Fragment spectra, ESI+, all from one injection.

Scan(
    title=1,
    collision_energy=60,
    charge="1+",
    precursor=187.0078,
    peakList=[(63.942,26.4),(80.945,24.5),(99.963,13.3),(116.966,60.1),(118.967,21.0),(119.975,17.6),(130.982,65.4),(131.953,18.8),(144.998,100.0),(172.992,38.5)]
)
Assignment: Reads as inorganic or metal-containing ion. Elutes at 815 s.

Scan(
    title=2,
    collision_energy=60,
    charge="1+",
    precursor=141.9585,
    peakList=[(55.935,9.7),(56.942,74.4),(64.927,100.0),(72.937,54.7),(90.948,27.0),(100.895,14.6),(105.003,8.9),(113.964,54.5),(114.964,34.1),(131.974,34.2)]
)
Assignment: Reads as inorganic or metal-containing ion. Elutes at 817 s.

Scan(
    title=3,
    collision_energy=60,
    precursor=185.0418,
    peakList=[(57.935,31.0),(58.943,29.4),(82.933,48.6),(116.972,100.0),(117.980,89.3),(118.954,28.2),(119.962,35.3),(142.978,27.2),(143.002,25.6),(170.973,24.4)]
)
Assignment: The ion is C6H10NaO5+. Another ion of the same compound would help confirm this. Some main peaks are unassigned, so the spectrum may be mixed. The spectrum may be mixed. Elutes at 818 s.

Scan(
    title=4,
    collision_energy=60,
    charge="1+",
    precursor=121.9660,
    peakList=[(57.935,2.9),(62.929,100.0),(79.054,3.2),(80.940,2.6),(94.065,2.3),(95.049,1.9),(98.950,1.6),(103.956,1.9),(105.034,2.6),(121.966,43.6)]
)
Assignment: Reads as inorganic or metal-containing ion. Elutes at 818 s.

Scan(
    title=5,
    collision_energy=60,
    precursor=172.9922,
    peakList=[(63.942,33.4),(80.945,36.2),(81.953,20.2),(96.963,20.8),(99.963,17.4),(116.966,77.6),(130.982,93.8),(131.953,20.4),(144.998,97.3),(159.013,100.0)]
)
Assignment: Reads as inorganic or metal-containing ion. The spectrum may be mixed. Elutes at 818 s.

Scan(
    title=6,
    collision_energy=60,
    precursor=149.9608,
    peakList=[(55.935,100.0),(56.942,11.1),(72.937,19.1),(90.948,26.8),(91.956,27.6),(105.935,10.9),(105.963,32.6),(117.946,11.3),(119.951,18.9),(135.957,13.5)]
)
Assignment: Reads as inorganic or metal-containing ion. The spectrum may be mixed. Elutes at 819 s.

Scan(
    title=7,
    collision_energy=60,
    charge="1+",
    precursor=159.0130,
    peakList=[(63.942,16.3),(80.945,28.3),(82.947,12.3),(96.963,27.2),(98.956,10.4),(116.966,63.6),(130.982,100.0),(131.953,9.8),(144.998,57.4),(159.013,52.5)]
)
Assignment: Reads as inorganic or metal-containing ion. Elutes at 820 s.

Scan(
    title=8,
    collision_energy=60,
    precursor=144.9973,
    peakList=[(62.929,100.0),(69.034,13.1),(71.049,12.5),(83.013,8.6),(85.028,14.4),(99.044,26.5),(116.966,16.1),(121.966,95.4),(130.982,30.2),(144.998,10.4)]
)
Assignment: Reads as inorganic or metal-containing ion. This scan alone may not settle the call. The spectrum may be mixed. Elutes at 821 s.

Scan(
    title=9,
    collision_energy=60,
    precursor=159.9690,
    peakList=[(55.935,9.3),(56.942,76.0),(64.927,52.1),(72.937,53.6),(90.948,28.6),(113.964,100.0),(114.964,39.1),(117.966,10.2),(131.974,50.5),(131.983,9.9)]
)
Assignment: Reads as inorganic or metal-containing ion. The spectrum may be mixed. Elutes at 821 s.

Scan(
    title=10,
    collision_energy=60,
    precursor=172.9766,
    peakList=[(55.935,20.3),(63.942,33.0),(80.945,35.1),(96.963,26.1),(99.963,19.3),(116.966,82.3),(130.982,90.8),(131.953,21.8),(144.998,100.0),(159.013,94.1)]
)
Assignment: Reads as inorganic or metal-containing ion. The spectrum may be mixed. Elutes at 821 s.

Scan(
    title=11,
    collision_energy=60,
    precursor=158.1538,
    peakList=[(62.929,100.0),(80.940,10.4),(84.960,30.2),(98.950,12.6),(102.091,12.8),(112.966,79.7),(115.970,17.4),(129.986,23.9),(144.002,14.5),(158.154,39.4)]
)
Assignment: Best ion formula, uncertain: C9H20NO+. The call may need more than this one scan. Some main peaks are unassigned, so the spectrum may be mixed. The spectrum may be mixed. Elutes at 823 s.

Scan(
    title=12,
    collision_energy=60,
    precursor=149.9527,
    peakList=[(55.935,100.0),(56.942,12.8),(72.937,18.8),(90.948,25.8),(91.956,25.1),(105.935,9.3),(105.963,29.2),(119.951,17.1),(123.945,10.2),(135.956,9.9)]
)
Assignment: Reads as inorganic or metal-containing ion. The spectrum may be mixed. Elutes at 826 s.

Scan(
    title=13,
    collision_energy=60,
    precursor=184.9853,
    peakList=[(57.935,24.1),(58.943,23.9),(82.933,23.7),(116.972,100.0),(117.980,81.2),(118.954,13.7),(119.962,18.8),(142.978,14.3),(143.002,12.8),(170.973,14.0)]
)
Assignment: Reads as inorganic or metal-containing ion. The spectrum may be mixed. Elutes at 832 s.

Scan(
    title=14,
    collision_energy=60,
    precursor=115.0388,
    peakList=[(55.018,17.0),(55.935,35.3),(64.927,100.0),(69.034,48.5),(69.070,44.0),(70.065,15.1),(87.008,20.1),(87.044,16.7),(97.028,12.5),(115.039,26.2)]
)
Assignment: Mass differences fit CH2O2 to 69.034. By mass alone: 97.028 C5H5O2+, 87.044 C4H7O2+, 87.008 C3H3O3+, 69.034 C4H5O+, 55.018 C3H3O+. The spectrum may be mixed. Elutes at 834 s.

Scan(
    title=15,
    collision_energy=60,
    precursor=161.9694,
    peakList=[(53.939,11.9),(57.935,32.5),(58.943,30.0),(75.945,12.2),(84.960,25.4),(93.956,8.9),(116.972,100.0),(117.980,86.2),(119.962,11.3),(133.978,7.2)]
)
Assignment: Reads as inorganic or metal-containing ion. The spectrum may be mixed. Elutes at 837 s.

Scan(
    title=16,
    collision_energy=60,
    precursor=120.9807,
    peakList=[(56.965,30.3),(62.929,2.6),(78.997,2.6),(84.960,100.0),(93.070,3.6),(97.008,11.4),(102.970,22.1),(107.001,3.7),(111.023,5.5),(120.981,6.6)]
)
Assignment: Likely calcium adduct ion: CaCH5O4+. The spectrum may be mixed. Elutes at 838 s.

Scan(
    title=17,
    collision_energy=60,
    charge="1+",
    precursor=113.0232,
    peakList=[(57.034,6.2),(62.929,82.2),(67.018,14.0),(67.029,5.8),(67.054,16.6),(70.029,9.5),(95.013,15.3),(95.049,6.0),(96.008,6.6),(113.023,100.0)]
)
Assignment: Ion C5H5O3+, likely [M+H]+ of C5H4O3; structure open. The spectrum may be mixed. Elutes at 839 s.

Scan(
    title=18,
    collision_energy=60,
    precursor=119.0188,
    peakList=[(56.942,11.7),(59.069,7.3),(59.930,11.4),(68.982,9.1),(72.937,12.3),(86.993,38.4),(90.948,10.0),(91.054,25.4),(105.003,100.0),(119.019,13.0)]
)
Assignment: Likely magnesium adduct ion: MgC2H7O4+. The spectrum may be mixed. Elutes at 839 s.

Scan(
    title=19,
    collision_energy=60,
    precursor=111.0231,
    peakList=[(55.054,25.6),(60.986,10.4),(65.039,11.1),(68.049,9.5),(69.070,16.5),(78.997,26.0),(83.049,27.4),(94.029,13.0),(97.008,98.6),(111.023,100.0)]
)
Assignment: Unknown. The spectrum may be mixed. Elutes at 840 s.

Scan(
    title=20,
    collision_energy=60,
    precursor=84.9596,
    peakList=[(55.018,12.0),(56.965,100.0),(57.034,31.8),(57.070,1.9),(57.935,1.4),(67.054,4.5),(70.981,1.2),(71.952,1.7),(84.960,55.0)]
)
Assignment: Reads as inorganic or metal-containing ion. The spectrum may be mixed. Elutes at 840 s.

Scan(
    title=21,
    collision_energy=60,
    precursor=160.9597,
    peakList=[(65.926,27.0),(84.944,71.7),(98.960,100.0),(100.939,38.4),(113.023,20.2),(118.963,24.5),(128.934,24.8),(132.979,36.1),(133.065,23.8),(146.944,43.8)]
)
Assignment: Reads as inorganic or metal-containing ion. The spectrum may be mixed. Elutes at 840 s.

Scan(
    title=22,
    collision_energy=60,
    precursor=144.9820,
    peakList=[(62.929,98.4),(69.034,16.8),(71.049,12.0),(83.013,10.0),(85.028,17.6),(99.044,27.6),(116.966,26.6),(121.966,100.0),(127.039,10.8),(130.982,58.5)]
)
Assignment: Reads as inorganic or metal-containing ion. The spectrum may be mixed. Elutes at 841 s.

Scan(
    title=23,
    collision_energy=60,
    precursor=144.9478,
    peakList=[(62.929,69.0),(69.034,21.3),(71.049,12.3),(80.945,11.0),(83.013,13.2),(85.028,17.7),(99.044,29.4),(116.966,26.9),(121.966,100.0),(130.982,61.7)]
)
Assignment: Reads as inorganic or metal-containing ion. The spectrum may be mixed. Elutes at 841 s.

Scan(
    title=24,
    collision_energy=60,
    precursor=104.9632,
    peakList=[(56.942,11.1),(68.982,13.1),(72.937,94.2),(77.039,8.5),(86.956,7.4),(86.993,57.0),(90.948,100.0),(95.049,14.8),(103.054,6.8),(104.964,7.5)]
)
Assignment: Reads as inorganic or metal-containing ion. Elutes at 844 s.

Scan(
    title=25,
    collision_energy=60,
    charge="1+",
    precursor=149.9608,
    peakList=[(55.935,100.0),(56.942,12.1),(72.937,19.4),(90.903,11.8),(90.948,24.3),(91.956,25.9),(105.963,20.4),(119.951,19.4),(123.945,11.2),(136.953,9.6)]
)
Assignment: Reads as inorganic or metal-containing ion. Elutes at 845 s.

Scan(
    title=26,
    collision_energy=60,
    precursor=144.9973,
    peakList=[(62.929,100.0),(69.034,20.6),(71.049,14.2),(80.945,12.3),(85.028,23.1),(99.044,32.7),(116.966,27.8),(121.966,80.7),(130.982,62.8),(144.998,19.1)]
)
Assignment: Reads as inorganic or metal-containing ion. This scan alone may not settle the call. The spectrum may be mixed. Elutes at 847 s.

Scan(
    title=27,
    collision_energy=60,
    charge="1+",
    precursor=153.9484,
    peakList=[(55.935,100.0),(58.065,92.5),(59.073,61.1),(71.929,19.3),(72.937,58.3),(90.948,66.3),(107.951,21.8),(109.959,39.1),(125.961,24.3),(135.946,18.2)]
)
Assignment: Reads as inorganic or metal-containing ion. The spectrum may be mixed. Elutes at 848 s.

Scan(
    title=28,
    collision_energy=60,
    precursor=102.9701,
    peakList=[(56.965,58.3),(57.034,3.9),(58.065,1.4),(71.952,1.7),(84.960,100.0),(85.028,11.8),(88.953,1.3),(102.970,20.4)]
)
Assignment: Mass differences fit H2O to 84.960, CH2O2 to 56.965. Elutes at 853 s.

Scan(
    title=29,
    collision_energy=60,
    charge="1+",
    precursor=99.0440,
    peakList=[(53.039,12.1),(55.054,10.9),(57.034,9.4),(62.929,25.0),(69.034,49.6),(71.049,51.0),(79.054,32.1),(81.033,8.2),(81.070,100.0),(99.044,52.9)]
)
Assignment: The ion is C5H7O2+. The spectrum may be mixed. Elutes at 854 s.

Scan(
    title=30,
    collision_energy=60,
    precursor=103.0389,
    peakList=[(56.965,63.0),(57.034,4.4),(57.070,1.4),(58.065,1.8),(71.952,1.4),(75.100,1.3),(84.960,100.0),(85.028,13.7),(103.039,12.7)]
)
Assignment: Ion C4H7O3+, likely [M+H]+ of C4H6O3; structure open. Some main peaks are unassigned, so the spectrum may be mixed. The spectrum may be mixed. Elutes at 855 s.

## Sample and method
Instrument: Thermo Q Exactive Orbitrap
Preparation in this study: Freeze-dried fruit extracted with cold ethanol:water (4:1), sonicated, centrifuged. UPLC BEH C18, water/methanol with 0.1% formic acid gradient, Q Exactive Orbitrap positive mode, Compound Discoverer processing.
Sample metadata: method: positive mode, data-dependent top5 MS2; run type: pooled QC; material: Plant; chromatography: Reversed phase; ACQUITY UPLC BEH C18 (100 x 2.1mm,1.7um)
Project: Metabolomics analysis of Cormus domestica (L.) fruits and the valorisation of an ethnobotanical heritage of culinary and medicinal uses in Italy
